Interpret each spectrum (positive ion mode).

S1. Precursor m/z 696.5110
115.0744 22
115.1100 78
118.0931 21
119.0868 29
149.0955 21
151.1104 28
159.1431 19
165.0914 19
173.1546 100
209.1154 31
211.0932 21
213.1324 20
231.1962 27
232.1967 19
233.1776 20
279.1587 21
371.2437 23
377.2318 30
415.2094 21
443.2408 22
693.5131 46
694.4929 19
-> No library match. No confident formula. Low-mass fragments fit 173.1546 C10H21O2+. It comes off at 537 s.

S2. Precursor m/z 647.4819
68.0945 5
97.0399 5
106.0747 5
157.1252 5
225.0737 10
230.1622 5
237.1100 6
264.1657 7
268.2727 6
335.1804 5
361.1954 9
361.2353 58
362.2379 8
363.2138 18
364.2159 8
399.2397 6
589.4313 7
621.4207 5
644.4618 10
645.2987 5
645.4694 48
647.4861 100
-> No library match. No confident formula. Low-mass fragments fit 97.0399 C4H5N2O+. It comes off at 567 s.

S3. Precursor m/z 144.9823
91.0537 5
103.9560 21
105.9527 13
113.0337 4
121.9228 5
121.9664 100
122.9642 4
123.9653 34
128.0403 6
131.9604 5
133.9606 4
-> Likely inorganic or metal-containing ion. Estimated probability 0.80. It comes off at 516 s.

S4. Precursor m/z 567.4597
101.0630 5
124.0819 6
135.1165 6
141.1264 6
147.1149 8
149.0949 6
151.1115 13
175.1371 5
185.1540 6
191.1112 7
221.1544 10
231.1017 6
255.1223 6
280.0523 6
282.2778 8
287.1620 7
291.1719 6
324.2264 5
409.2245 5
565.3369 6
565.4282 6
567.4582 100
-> Ion formula probably C32H64NaO6+. This ion alone may not settle the call. It comes off at 566 s.

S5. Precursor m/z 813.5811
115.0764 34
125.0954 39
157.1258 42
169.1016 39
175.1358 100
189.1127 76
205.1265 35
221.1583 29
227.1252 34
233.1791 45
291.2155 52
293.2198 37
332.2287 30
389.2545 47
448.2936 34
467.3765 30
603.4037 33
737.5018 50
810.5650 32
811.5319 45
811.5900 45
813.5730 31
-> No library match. No confident formula. Low-mass fragments fit 169.1016 C13H13+, 115.0764 C6H11O2+. It comes off at 513 s.

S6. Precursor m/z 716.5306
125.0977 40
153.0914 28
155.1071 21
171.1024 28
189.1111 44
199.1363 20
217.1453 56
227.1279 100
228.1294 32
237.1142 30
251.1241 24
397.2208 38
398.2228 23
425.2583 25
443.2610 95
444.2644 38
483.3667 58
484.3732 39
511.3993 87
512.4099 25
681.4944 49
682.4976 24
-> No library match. No confident formula. Precursor loses H2O + NH3 to 681.4944. Low-mass fragments fit 171.1024 C9H15O3+, 155.1071 C9H15O2+. It comes off at 526 s.

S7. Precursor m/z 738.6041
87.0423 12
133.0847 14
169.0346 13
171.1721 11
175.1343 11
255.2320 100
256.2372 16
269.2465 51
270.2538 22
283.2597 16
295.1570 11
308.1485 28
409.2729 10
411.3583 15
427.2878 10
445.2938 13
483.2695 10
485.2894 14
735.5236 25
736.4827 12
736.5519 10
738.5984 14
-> Ion formula probably C47H80NO5+. Estimated probability 0.69. It comes off at 552 s.
Peaks: 738.5984 precursor; 445.2938 C27H41O5+; 409.2729 C27H37O3+; 308.1485 C16H22NO5+; 295.1570 C19H21NO2+•; 269.2465 C17H33O2+; 255.2320 C16H31O2+

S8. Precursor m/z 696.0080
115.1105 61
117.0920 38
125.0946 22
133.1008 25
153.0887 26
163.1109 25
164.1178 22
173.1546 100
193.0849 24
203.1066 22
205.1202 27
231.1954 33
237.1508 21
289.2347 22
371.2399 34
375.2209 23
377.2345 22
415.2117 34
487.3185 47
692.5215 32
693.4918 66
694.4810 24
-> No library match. No confident formula. Low-mass fragments fit 173.1546 C10H21O2+, 164.1178 C9H14N3+, 133.1008 C10H13+, 117.0920 C6H13O2+. It comes off at 540 s.

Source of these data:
Organism or sample type: Homo sapiens
Acquired on: maXis
Study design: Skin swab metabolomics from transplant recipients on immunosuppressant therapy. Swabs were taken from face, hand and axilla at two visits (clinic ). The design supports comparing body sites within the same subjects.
Side: Left
Time: clinic visit
Treatment: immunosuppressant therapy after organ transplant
Material: face skin swab
Clinical group: transplant recipients, chronic illness
Extract: methanol 100%
Method: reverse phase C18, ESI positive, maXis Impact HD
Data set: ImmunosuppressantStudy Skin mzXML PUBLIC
